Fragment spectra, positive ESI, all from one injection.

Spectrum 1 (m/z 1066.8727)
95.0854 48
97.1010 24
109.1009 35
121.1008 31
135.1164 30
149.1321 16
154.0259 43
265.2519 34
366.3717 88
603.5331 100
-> Small ions: 149.1321 C11H17+, 135.1164 C10H15+, 121.1008 C9H13+, 109.1009 C8H13+, 97.1010 C7H13+, 95.0854 C7H11+. Elutes at 4132 s.

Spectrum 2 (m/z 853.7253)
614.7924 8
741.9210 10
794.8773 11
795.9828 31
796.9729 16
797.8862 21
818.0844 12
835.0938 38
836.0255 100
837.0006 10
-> Best ion formula, uncertain: C55H97O6+. This scan alone may not settle the call. Elutes at 4138 s.

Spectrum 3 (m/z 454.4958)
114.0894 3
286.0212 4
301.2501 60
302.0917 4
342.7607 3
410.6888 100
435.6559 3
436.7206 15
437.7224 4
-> Ion formula C30H64NO+; adduct and structure open. This scan alone may not settle the call. Elutes at 4141 s.

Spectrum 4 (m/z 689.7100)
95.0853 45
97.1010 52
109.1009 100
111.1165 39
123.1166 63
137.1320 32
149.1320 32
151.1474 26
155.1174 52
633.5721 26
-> Small ions: 151.1474 C11H19+, 149.1320 C11H17+, 137.1320 C10H17+, 123.1166 C9H15+, 111.1165 C8H15+, 109.1009 C8H13+, 97.1010 C7H13+, 95.0853 C7H11+. Elutes at 4142 s.

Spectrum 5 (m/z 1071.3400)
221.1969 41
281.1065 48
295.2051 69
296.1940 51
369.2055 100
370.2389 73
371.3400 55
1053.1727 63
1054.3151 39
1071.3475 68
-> Reads as siloxane background ion. This scan alone may not settle the call. Estimated probability 0.93. Elutes at 4145 s.

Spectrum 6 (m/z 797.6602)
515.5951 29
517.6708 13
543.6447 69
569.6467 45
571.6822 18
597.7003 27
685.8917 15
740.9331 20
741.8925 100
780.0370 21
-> Best ion formula, uncertain: C49H90NaO6+. This scan alone may not settle the call. Elutes at 4145 s.

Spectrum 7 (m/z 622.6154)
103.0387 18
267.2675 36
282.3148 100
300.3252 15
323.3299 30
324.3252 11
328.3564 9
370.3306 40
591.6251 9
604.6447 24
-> Best ion formula, uncertain: C40H80NO3+. This scan alone may not settle the call. Estimated probability 0.64. Elutes at 4151 s.
Annotated peaks: 103.0387 = C4H7O3+; 267.2675 = C18H35O+; 282.3148 = C19H40N+; 300.3252 = C19H42NO+; 323.3299 = C22H43O+; 324.3252 = C21H42NO+; 328.3564 = C21H46NO+; 370.3306 = C22H44NO3+

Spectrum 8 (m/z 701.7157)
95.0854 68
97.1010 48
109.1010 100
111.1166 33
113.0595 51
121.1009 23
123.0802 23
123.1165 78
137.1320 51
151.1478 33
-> Ranked ion formulas (unconfirmed): C48H93O2+ 0.65. Assuming C48H93O2+: main product ions: 151.1478 C11H19+, 137.1320 C10H17+, 123.1165 C9H15+, 123.0802 C8H11O+, 121.1009 C9H13+, 113.0595 C6H9O2+, 111.1166 C8H15+, 109.1010 C8H13+, 97.1010 C7H13+, 95.0854 C7H11+. Elutes at 4153 s.

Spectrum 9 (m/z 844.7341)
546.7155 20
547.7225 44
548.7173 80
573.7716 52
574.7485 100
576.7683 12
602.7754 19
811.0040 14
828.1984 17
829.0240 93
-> Best ion formula, uncertain: C53H98NO6+. Much of the strong signal is not assigned to this ion. Elutes at 4156 s.

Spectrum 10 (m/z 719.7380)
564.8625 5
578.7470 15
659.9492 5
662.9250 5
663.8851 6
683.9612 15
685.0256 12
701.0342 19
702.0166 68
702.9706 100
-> Best ion formula, uncertain: C47H95N2O2+. This ion alone may not settle the call. Much of the strong signal is not assigned to this ion. Elutes at 4156 s.

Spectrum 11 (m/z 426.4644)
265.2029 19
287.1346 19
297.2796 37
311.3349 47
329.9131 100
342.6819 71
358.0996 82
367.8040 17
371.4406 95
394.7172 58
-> Ion formula C28H60NO+; adduct and structure open. This scan alone may not settle the call. Much of the strong signal is not assigned to this ion. Elutes at 4165 s.

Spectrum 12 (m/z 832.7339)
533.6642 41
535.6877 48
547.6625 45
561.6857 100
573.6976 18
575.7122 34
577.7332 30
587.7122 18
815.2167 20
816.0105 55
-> Ion formula C52H98NO6+; adduct and structure open. This scan alone may not settle the call. Elutes at 4180 s.

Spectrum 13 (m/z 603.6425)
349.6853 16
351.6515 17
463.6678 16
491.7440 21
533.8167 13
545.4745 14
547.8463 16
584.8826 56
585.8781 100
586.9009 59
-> Best ion formula, uncertain: C42H83O+. This scan alone may not settle the call. Elutes at 4181 s.

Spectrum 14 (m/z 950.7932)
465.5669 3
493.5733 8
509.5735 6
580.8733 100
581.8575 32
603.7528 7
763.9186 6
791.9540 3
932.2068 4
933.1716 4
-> Best ion formula, uncertain: C57H108NO9+. This scan alone may not settle the call. Much of the strong signal is not assigned to this ion. Elutes at 4184 s.

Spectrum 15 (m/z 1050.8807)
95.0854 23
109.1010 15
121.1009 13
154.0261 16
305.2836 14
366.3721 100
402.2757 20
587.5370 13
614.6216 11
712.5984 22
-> Small ions: 121.1009 C9H13+, 109.1010 C8H13+, 95.0854 C7H11+. Elutes at 4185 s.

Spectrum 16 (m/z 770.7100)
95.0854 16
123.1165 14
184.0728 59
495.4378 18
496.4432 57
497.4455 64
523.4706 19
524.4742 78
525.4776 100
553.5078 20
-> Small ions: 123.1165 C9H15+, 95.0854 C7H11+. Elutes at 4187 s.

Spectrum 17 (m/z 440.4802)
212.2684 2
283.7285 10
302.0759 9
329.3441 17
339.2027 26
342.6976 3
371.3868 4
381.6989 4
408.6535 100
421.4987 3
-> Ion formula C29H62NO+; adduct and structure open. This scan alone may not settle the call. Much of the strong signal is not assigned to this ion. Elutes at 4189 s.

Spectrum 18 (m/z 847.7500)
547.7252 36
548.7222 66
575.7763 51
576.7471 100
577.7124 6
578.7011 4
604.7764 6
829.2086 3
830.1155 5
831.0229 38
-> Best ion formula, uncertain: C53H100NO6+. What was isolated is the M+1 isotope of that ion. Elutes at 4193 s.

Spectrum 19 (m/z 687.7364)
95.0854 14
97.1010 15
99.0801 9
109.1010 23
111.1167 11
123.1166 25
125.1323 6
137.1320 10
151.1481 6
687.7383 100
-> Small ions: 151.1481 C11H19+, 137.1320 C10H17+, 125.1323 C9H17+, 123.1166 C9H15+, 111.1167 C8H15+, 109.1010 C8H13+, 97.1010 C7H13+, 95.0854 C7H11+. Ranked ion formulas (unconfirmed): C48H95O+ 0.40. Elutes at 4198 s.

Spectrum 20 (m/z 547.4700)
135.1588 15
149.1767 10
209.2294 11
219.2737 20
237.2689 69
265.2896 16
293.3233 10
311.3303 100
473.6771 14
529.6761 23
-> Best ion formula, uncertain: C35H63O4+. Elutes at 4201 s.

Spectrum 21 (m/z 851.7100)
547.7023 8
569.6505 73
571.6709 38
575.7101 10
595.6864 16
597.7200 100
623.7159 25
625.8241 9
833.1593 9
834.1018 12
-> Ion formula C53H96NaO6+; adduct and structure open. This scan alone may not settle the call. Elutes at 4205 s.

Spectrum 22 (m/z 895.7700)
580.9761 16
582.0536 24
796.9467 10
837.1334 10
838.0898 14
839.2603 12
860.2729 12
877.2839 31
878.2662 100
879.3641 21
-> Best ion formula, uncertain: C56H104NaO6+. This ion alone may not settle the call. Elutes at 4210 s.

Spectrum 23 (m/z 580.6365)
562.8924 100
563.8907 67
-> Best ion formula, uncertain: C39H82NO+. Elutes at 4212 s.

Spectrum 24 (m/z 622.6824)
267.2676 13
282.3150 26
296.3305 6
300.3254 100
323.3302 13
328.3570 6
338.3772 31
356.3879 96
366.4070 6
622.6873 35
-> Reads as inorganic or metal-containing ion. This scan alone may not settle the call. Estimated probability 0.74. Elutes at 4213 s.

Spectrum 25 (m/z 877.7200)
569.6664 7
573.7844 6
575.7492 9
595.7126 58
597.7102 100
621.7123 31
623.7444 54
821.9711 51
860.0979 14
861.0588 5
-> Ion formula C55H98NaO6+; adduct and structure open. This scan alone may not settle the call. Elutes at 4216 s.

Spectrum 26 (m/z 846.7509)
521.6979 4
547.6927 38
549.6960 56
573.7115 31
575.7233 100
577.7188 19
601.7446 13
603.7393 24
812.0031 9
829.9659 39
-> Best ion formula, uncertain: C53H100NO6+. Elutes at 4218 s.

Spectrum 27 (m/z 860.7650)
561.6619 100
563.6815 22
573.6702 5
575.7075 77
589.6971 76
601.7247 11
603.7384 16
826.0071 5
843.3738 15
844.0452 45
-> Ion formula C54H102NO6+; adduct and structure open. This scan alone may not settle the call. Elutes at 4224 s.

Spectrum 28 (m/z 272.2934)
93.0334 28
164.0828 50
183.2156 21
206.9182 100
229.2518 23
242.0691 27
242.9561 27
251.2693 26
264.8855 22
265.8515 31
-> Best ion formula, uncertain: C17H38NO+. This scan alone may not settle the call. Much of the strong signal is not assigned to this ion. Elutes at 4230 s.

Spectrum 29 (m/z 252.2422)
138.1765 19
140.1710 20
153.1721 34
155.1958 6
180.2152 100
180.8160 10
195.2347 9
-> Ion formula C15H30N3+; adduct and structure open. This scan alone may not settle the call. Much of the strong signal is not assigned to this ion. Elutes at 4230 s.

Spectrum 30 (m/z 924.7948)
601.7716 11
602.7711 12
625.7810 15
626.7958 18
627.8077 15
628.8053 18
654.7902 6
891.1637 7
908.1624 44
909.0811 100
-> Best ion formula, uncertain: C59H106NO6+. Much of the strong signal is not assigned to this ion. Elutes at 4234 s.

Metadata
Organism or sample type: Homo sapiens
Instrument: LTQ Orbitrap Velos
Run details: material: primary human airway epithelial cells; treatment: mock infection; method: lipidomics LC-MS/MS positive mode, HSS T3 column, LTQ Orbitrap Velos; time: 0 h
Project: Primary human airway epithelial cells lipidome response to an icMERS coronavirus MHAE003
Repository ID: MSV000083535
